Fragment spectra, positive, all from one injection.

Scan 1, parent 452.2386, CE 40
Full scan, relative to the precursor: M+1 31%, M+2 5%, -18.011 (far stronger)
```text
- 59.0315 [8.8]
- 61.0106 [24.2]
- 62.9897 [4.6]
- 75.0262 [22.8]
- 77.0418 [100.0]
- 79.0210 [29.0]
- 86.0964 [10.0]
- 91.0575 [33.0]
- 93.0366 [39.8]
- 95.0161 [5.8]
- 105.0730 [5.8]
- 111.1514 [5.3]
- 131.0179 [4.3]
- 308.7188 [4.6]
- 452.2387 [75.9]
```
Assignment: Ranked ion formulas (unconfirmed): C23H38N3O2S2+ (83% of fragment height). Eluted at 16.5 min.

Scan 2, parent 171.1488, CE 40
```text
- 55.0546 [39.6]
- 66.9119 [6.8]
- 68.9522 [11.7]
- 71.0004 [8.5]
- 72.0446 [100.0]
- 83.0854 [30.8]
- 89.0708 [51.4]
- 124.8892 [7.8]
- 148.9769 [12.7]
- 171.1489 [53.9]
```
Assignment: Likely formula C9H18N2O ([M+H]+, ion C9H19N2O+). (p = 0.88). Eluted at 16.5 min.
Candidates for C9H18N2O [M+H]+, with the chance of each: 3-Cyclohexyl-1,1-dimethylurea, CN(C)C(=O)NC1CCCCC1 27%; something else 73%

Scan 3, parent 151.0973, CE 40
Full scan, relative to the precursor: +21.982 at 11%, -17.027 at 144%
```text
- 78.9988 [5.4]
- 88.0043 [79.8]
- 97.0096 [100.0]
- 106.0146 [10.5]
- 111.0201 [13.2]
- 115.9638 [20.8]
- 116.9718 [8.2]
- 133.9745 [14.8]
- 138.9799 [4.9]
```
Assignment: Tentative composition C7H11N4+. This ion alone may not settle the call. Much of the strong signal is not assigned to this ion. Eluted at 16.5 min.

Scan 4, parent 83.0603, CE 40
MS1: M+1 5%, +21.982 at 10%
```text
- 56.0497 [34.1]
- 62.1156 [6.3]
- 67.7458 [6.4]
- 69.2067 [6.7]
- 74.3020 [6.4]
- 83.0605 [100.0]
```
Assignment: Mass differences fit HCN to 56.0497. Likely formula C4H6N2 ([M+H]+, ion C4H7N2+). A better scan would help confirm this. (p = 0.80). Eluted at 16.5 min.
Candidates for C4H6N2 [M+H]+, with the chance of each: Fomepizole, Cc1cn[nH]c1 37%; 1-Methylimidazole, Cn1ccnc1 12%; 4-methylimidazole, Cc1cnc[nH]1 5%; something else 46%

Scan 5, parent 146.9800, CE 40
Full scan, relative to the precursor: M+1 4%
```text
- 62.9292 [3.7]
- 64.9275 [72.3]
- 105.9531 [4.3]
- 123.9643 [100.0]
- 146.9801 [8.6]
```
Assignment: Reads as inorganic or metal-containing ion. (p = 0.80). Eluted at 16.5 min.

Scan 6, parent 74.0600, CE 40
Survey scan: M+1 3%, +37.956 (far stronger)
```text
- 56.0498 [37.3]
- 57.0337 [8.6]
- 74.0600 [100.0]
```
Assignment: Mass differences fit NH3 to 57.0337, H2O to 56.0498. Main product ions: 57.0337 C3H5O+, 56.0498 C3H6N+. Ion formula C3H8NO+; adduct and structure open. (p = 1.00). Eluted at 16.5 min.
Candidates for C3H7NO [M+H]+, with the chance of each: N-Methylacetamide, CNC(C)=O 14%; Propanamide, CCC(N)=O 12%; Aminoacetone, CC(=O)CN 11%; 2-aminoprop-2-en-1-ol, C=C(N)CO 10%; Acetone oxime, CC(C)=NO 6%; something else 47%

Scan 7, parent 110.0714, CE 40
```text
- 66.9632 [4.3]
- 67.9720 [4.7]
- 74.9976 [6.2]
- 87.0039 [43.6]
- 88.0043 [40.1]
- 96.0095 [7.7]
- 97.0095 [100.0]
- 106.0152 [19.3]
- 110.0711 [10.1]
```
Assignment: Ion formula C5H8N3+; adduct and structure open. May be an in-source fragment. Much of the strong signal is not assigned to this ion. The spectrum may be mixed. Eluted at 16.6 min.

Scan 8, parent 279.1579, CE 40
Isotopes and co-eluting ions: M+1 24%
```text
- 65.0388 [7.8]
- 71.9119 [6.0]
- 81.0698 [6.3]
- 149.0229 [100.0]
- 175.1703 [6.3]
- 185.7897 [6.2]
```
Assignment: Main product ions: 149.0229 C8H5O3+, 65.0388 C5H5+. Likely formula C16H22O4 ([M+H]+, ion C16H23O4+). Likely class: Benzene and substituted derivatives. (p = 0.70). Eluted at 16.6 min.
Candidates for C16H22O4 [M+H]+, with the chance of each: Dibutyl phthalate, CCCCOC(=O)c1ccccc1C(=O)OCCCC 30%; Diisobutyl phthalate, CC(C)COC(=O)c1ccccc1C(=O)OCC(C)C 8%; MEHP, CCCCC(CC)COC(=O)c1ccccc1C(=O)O 4%; 2-Methyl butyl propyl phthalate, CCCOC(=O)c1ccccc1C(=O)OCC(C)CC 4%; something else 54%

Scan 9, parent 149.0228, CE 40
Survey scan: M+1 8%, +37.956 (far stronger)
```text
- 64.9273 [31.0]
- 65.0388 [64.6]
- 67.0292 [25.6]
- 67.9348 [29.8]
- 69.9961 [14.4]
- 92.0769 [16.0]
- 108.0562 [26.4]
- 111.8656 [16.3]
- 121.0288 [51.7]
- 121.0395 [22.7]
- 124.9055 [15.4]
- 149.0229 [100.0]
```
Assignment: Mass differences fit CO to 121.0288. Fragment formulas: 121.0288 C7H5O2+, 65.0388 C5H5+. Ion formula C8H5O3+; adduct and structure open. Eluted at 16.6 min.

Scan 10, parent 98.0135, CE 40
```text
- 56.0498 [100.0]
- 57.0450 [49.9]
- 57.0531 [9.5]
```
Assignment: Not annotated. The spectrum may be mixed. Eluted at 16.6 min.

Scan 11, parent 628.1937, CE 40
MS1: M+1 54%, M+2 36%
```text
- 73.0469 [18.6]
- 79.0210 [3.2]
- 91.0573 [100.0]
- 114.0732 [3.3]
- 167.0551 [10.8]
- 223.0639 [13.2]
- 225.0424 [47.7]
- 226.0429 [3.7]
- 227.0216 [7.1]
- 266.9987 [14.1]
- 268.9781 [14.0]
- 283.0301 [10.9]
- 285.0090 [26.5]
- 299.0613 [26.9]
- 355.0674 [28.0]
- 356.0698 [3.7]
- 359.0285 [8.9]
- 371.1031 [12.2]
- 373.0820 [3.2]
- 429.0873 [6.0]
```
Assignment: Reads as siloxane background ion. (p = 0.95). Eluted at 16.6 min.

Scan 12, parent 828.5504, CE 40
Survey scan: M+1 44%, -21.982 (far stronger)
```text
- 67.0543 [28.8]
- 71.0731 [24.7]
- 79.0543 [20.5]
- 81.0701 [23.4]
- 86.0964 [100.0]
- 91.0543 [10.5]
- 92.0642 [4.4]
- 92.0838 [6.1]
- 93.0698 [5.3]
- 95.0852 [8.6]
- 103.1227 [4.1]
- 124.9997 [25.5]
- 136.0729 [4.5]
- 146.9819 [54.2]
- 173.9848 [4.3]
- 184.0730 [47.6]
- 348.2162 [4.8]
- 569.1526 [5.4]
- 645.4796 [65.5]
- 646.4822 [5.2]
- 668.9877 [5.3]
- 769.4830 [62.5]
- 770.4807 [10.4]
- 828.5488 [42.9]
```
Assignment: Assigned ions: 146.9819 C2H5NaO4P+, 86.0964 C5H12N+. Likely formula C46H80NO8P ([M+Na]+, ion C46H80NNaO8P+). Likely class: Glycerophospholipids. (p = 0.83). Eluted at 16.6 min.

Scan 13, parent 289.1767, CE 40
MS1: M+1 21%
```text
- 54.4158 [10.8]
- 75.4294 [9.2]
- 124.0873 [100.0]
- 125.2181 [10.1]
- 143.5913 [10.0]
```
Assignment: Likely formula C14H20N6O ([M+H]+, ion C14H21N6O+). A better scan would help confirm this. (p = 0.82). Eluted at 16.6 min.

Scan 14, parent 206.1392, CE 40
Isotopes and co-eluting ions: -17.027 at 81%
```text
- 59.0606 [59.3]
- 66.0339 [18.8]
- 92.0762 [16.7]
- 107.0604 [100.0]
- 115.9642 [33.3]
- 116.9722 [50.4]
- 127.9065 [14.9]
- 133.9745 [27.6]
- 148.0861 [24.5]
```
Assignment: Tentative composition C10H16N5+. A better scan would help confirm this. (p = 0.87). Eluted at 16.6 min.

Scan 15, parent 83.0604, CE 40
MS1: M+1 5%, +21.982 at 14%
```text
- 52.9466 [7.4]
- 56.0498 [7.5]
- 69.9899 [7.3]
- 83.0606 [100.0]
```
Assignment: Mass differences fit HCN to 56.0498. Tentative composition C4H7N2+. Eluted at 16.7 min.

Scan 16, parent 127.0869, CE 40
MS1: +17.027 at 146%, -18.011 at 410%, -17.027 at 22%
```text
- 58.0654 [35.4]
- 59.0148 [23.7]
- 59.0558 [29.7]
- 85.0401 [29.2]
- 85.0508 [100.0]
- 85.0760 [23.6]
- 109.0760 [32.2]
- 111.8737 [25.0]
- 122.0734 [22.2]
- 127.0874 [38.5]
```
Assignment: Mass differences fit H2O to 109.0760, C2H2O to 85.0760, C3H6 to 85.0401. Eluted at 16.7 min.

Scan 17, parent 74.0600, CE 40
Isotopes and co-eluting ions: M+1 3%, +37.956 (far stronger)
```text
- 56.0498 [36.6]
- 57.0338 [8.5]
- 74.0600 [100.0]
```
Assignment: Mass differences fit NH3 to 57.0338, H2O to 56.0498. Fragments: 57.0338 C3H5O+, 56.0498 C3H6N+. [M+H]+ of C3H7NO; best candidate, uncertain: Aminoacetone, CC(=O)CN. (p = 0.52). Eluted at 16.7 min.
Candidates for C3H7NO [M+H]+, with the chance of each: Aminoacetone, CC(=O)CN 52%; something else 48%

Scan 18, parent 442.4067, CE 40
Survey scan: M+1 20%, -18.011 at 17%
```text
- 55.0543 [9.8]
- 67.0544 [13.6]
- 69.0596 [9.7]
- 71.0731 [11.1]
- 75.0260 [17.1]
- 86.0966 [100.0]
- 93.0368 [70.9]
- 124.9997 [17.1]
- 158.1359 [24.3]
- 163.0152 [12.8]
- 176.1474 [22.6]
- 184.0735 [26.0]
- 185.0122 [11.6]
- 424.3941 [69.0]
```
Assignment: Unknown. Eluted at 16.7 min.

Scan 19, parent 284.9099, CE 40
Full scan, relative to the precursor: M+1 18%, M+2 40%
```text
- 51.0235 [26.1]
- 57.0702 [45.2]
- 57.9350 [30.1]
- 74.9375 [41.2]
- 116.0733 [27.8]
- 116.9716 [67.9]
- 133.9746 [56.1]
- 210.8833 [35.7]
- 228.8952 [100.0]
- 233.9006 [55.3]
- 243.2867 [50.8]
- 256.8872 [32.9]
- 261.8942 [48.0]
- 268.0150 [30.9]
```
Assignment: Reads as inorganic or metal-containing ion. (p = 0.80). Eluted at 16.8 min.

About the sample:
Organism or sample type: Canis lupus familiaris
Mass spectrometer: Thermo Q Exactive Orbitrap
Material: serum
Sample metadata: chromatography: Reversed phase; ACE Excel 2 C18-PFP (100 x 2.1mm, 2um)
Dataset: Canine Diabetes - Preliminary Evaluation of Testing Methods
